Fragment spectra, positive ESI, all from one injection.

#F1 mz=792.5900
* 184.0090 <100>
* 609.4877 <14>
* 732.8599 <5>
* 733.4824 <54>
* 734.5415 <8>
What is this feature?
Best ion formula, uncertain: C46H83NO7P+. A better scan would help confirm this. It comes off at 18.5 min.

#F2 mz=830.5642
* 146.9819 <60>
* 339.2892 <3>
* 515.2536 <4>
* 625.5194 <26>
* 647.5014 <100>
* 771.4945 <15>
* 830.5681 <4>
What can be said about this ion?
C46H82NNaO8P+; most likely C46H82NO8P as [M+Na]+. No structure assigned. Class: Glycerophospholipids. Estimated probability 0.78. It comes off at 18.8 min.
Peak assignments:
  m/z 146.9819 C2H5NaO4P+
  m/z 625.5194 C41H69O4+
  m/z 771.4945 C43H73NaO8P+ (loss of C3H9N)
  m/z 830.5681 C46H82NNaO8P+ (precursor)

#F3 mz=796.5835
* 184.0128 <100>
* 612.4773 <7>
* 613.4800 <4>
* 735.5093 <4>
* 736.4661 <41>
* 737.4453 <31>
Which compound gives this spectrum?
Best ion formula, uncertain: C45H83NO8P+. Class: Glycerophospholipids. Estimated probability 0.59. It comes off at 19.6 min.
Peak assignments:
  m/z 612.4773 C35H67NO5P+ (loss of C10H16O3)

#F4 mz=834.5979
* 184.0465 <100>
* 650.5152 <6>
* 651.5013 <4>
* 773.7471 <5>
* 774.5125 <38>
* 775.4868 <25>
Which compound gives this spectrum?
Best ion formula, uncertain: C48H85NO8P+. A better scan would help confirm this. It comes off at 20.1 min.

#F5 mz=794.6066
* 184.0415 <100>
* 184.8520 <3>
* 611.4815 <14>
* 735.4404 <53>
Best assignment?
Best ion formula, uncertain: C46H85NO7P+. A better scan would help confirm this. Much of the strong signal is not assigned to this ion. It comes off at 20.0 min.

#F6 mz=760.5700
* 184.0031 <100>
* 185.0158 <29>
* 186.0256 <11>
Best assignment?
Best ion formula, uncertain: C45H78NO8+. It comes off at 19.2 min.

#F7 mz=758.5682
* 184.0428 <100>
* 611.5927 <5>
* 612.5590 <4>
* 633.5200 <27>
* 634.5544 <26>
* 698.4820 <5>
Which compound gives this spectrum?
C42H81NO8P+; most likely C42H80NO8P as [M+H]+. No structure assigned. Estimated probability 0.70. It comes off at 20.1 min.
Peak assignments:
  m/z 633.5200 C36H74O6P+ (loss of C6H7NO2)
  m/z 634.5544 C36H77NO5P+ (loss of C6H4O3)

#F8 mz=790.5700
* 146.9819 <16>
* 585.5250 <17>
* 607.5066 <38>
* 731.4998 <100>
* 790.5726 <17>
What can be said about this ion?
C44H82NNaO7P+; most likely C44H82NO7P as [M+Na]+. No structure assigned. Class: Glycerophospholipids. Estimated probability 0.77. It comes off at 19.9 min.
Peak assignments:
  m/z 146.9819 C2H5NaO4P+
  m/z 585.5250 C39H69O3+
  m/z 731.4998 C41H73NaO7P+ (loss of C3H9N)
  m/z 790.5726 C44H82NNaO7P+ (precursor)

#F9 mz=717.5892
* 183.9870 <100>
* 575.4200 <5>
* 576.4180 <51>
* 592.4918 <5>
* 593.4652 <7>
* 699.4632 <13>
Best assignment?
Best ion formula, uncertain: C40H82N2O6P+. A better scan would help confirm this. It comes off at 19.3 min.

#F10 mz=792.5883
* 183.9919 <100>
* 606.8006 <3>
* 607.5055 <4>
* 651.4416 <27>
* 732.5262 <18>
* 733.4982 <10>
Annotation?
Probably PC 38:4, C46H84NO8P, as [M+H-H2O]+. Estimated probability 0.81. It comes off at 19.4 min.
Peak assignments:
  m/z 183.9919 C7H5O4P+•

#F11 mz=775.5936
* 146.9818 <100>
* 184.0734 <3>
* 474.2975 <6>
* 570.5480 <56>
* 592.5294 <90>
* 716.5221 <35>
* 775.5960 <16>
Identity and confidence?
Best ion formula, uncertain: C42H84N2O8P+. A better scan would help confirm this. Estimated probability 0.80. It comes off at 19.3 min.
Peak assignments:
  m/z 474.2975 C24H45NO6P+
  m/z 592.5294 C37H70NO4+ (loss of C5H14NO4P)
  m/z 716.5221 C39H75NO8P+ (loss of C3H9N)
  m/z 775.5960 C42H84N2O8P+ (precursor)

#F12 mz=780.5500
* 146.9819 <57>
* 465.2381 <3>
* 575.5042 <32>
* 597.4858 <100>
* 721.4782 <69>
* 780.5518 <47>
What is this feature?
C42H80NNaO8P+; most likely C42H80NO8P as [M+Na]+. No structure assigned. Class: Glycerophospholipids. Estimated probability 0.83. It comes off at 18.9 min.
Peak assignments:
  m/z 146.9819 C2H5NaO4P+
  m/z 575.5042 C37H67O4+
  m/z 721.4782 C39H71NaO8P+ (loss of C3H9N)
  m/z 780.5518 C42H80NNaO8P+ (precursor)

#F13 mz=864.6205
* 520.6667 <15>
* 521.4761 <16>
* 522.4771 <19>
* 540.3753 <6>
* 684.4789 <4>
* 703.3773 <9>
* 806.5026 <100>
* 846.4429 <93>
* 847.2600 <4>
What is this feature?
Best ion formula, uncertain: C46H88NO13+. The selected precursor is its M+2 isotope peak. It comes off at 18.3 min.

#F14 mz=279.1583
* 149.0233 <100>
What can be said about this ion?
C16H23O4+; most likely C16H22O4 as [M+H]+. No structure assigned. Class: Benzene and substituted derivatives. Estimated probability 0.77. It comes off at 18.4 min.
Peak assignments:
  m/z 149.0233 C8H5O3+ (loss of C8H18O)
Ranked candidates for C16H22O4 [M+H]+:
  Dibutyl phthalate, CCCCOC(=O)c1ccccc1C(=O)OCCCC: 0.27
  Diisobutyl phthalate, CC(C)COC(=O)c1ccccc1C(=O)OCC(C)C: 0.08
  Octyl hydrogen phthalate, CCCCCCCCOC(=O)c1ccccc1C(=O)O: 0.07
  not listed: 0.58

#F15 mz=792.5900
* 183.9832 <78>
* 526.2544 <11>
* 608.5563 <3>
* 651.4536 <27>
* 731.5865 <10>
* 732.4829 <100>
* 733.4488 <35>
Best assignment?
Best ion formula, uncertain: C46H83NO7P+. A better scan would help confirm this. Much of the strong signal is not assigned to this ion. It comes off at 20.1 min.

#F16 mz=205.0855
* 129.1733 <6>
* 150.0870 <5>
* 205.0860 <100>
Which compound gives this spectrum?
Best ion formula, uncertain: C12H13O3+. A better scan would help confirm this. It comes off at 18.1 min.

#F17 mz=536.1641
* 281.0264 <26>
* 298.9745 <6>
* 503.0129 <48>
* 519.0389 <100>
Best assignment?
Likely siloxane background ion. A better scan would help confirm this. Estimated probability 0.93. It comes off at 18.5 min.

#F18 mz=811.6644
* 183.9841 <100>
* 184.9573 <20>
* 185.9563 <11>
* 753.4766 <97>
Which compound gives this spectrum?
Best ion formula, uncertain: C47H92N2O6P+. A better scan would help confirm this. Much of the strong signal is not assigned to this ion. It comes off at 19.3 min.

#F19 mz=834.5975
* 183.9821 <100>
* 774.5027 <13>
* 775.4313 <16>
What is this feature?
Best ion formula, uncertain: C48H85NO8P+. Much of the strong signal is not assigned to this ion. It comes off at 19.4 min.

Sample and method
Species: Homo sapiens
MS platform: LTQ Velos ETD
Preparation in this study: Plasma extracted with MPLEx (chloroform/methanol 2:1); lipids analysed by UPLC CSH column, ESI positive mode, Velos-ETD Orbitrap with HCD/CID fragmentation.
Method: LC-MS/MS lipidomics, positive mode
Material: blood plasma
Clinical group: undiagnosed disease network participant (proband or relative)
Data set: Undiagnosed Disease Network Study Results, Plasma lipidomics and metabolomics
